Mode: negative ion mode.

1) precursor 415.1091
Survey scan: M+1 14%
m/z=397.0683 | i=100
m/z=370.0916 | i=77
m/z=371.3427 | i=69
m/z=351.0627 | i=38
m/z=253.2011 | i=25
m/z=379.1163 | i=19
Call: Ion formula probably C14H23O14-. Much of the strong signal is not assigned to this ion. It comes off at 13.8 min. CE 35.

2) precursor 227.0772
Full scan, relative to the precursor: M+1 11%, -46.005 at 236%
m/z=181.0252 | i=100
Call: Ion formula probably C7H15O8-. This scan alone may not settle the call. Much of the strong signal is not assigned to this ion. It comes off at 22.2 min. CE 35.

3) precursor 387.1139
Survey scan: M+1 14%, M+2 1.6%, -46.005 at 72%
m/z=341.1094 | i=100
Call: Ion formula C13H23O13-; adduct and structure open. Estimated probability 0.94. It comes off at 17.3 min. CE 35.
Peaks:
- 341.1094 C12H21O11-

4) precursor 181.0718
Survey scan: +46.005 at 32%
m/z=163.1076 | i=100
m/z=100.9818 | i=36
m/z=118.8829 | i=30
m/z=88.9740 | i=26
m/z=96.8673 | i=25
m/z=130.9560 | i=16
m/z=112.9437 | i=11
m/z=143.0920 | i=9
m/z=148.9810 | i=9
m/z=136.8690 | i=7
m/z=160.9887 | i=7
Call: Ion formula probably C6H13O6-. This scan alone may not settle the call. Much of the strong signal is not assigned to this ion. It comes off at 10.5 min. CE 35.

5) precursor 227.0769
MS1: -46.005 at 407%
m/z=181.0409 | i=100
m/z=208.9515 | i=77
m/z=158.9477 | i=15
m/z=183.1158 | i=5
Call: Ion formula probably C7H15O8-. Another ion of the same compound would help confirm this. Much of the strong signal is not assigned to this ion. It comes off at 9.2 min. CE 35.

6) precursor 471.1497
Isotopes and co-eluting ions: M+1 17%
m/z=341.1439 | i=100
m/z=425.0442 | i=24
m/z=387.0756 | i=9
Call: Formula candidates: C25H29O5P2- (56% of fragment height). The first would be C25H30O5P2 as [M-H]-. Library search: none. It comes off at 18.7 min. CE 35.

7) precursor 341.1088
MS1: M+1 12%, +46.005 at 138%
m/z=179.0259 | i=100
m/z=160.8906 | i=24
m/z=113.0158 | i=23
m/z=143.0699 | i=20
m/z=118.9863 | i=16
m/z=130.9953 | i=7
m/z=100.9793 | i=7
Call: Ion formula probably C12H21O11-. This scan alone may not settle the call. Much of the strong signal is not assigned to this ion. It comes off at 15.8 min. CE 35.

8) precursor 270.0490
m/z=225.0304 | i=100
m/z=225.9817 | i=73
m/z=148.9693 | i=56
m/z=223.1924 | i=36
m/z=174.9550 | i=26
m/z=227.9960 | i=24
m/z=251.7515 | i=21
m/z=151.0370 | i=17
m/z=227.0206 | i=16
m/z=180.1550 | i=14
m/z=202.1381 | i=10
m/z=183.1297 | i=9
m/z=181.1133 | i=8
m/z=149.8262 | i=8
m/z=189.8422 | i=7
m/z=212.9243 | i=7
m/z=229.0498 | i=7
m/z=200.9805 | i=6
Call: Ion formula probably C15H9O5-. The selected precursor is its M+1 isotope peak. It comes off at 7.1 min. CE 35.

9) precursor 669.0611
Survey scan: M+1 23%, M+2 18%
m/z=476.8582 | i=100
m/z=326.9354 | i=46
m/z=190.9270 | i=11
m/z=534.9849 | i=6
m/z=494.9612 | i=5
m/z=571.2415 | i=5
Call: Likely inorganic or metal-containing ion. Estimated probability 0.65. It comes off at 15.6 min. CE 35.

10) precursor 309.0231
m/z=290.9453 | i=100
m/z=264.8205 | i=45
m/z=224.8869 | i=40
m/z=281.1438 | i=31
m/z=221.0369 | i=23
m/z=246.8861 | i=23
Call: Likely inorganic or metal-containing ion. Estimated probability 0.65. It comes off at 11.7 min. CE 35.

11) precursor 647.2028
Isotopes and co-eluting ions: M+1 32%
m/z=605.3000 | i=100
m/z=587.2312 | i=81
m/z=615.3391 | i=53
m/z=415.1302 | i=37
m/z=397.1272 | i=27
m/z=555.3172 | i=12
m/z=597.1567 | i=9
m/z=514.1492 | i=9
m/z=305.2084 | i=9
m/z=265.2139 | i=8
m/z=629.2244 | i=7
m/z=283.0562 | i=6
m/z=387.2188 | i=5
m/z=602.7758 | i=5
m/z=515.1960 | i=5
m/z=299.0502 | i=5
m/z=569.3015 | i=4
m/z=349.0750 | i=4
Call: Ion formula probably C24H39O20-. This scan alone may not settle the call. Much of the strong signal is not assigned to this ion. It comes off at 22.5 min. CE 35.

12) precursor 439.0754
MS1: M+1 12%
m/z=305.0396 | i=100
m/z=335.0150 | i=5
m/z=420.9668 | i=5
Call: Formula candidates: C14H20N2O12P- (68% of fragment height). The first would be C14H21N2O12P as [M-H]-. Assuming C14H20N2O12P-: fragment formulas: 335.0150 C13H7N2O9-, 305.0396 C6H14N2O10P-. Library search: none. It comes off at 16.9 min. CE 35.

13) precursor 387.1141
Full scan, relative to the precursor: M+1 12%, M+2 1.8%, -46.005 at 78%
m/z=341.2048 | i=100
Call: Ion formula probably C13H23O13-. Another ion of the same compound would help confirm this. Much of the strong signal is not assigned to this ion. It comes off at 15.9 min. CE 35.

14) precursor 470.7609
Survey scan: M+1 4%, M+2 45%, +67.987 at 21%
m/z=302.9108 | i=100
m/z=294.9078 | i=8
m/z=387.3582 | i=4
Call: Likely inorganic or metal-containing ion. Estimated probability 0.65. It comes off at 10.9 min. CE 35.

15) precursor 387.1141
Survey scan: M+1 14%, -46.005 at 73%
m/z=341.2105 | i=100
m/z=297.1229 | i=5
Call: Ion formula probably C13H23O13-. Much of the strong signal is not assigned to this ion. It comes off at 15.1 min. CE 35.

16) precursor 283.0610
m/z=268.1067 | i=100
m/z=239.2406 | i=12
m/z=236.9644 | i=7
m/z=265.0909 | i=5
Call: Ion formula probably C16H11O5-. Much of the strong signal is not assigned to this ion. It comes off at 9.1 min. CE 35.

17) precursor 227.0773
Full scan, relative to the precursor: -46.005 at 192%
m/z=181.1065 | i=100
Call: Ion formula probably C7H15O8-. Another ion of the same compound would help confirm this. Much of the strong signal is not assigned to this ion. It comes off at 21.5 min. CE 35.

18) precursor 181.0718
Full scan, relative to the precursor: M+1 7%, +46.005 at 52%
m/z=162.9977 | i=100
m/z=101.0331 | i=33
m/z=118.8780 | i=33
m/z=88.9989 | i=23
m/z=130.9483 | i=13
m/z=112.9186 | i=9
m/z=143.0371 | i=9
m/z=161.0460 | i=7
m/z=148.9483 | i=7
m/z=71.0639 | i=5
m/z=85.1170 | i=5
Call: Ion formula probably C6H13O6-. This scan alone may not settle the call. Much of the strong signal is not assigned to this ion. It comes off at 21.5 min. CE 35.

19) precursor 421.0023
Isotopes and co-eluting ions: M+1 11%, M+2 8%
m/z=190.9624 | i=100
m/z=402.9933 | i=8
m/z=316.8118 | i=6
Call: Likely inorganic or metal-containing ion. Estimated probability 0.65. It comes off at 21.1 min. CE 35.

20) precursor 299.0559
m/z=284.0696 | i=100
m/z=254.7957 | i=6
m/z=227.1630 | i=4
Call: Ion formula probably C16H11O6-. Much of the strong signal is not assigned to this ion. It comes off at 5.7 min. CE 35.

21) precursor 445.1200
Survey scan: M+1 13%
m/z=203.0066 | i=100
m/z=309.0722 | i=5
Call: Formula candidates: C23H20F3N2O2S- (84% of fragment height). The first would be C23H21F3N2O2S as [M-H]-. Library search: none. It comes off at 14.9 min. CE 35.

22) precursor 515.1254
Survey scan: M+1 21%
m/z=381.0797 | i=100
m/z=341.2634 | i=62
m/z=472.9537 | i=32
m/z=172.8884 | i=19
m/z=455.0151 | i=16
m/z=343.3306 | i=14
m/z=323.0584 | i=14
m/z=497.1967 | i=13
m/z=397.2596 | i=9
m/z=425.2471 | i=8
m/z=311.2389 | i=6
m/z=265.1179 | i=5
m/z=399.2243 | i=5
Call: Ion formula probably C18H27O17-. Another ion of the same compound would help confirm this. Much of the strong signal is not assigned to this ion. It comes off at 15.0 min. CE 35.

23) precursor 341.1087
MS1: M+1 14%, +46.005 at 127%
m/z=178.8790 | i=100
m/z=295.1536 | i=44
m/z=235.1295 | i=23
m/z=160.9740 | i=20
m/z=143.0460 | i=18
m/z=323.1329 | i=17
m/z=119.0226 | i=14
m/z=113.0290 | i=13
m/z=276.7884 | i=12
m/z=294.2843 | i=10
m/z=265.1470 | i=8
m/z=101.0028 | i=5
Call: Ion formula probably C12H21O11-. Another ion of the same compound would help confirm this. Much of the strong signal is not assigned to this ion. It comes off at 20.6 min. CE 35.

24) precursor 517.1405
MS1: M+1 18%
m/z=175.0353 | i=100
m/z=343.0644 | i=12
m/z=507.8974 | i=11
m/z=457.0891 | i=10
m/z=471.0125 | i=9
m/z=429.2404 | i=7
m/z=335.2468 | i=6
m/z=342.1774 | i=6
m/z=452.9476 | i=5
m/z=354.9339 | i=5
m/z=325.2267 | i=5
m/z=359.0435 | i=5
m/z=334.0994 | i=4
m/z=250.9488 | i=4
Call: Ion formula probably C18H29O17-. This scan alone may not settle the call. Much of the strong signal is not assigned to this ion. It comes off at 19.4 min. CE 35.

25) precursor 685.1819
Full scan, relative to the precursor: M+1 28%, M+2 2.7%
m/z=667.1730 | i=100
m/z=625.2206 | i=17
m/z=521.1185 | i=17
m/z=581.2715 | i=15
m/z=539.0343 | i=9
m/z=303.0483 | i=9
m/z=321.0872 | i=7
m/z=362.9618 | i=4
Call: Losses from the precursor: H2O to 667.1730. Formula: undetermined. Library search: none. It comes off at 21.4 min. CE 35.

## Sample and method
Listed for the study as a whole: Petroselinum crispum, blank sample
Instrument: LTQ-FT (Thermo Fisher Scientific)
Sample metadata: organism: Petroselinum crispum; cultivar: Paramount; treatment: greenhouse grown, 15N labeled; tissue: shoot
Dataset: LC-MS analysis of parsley
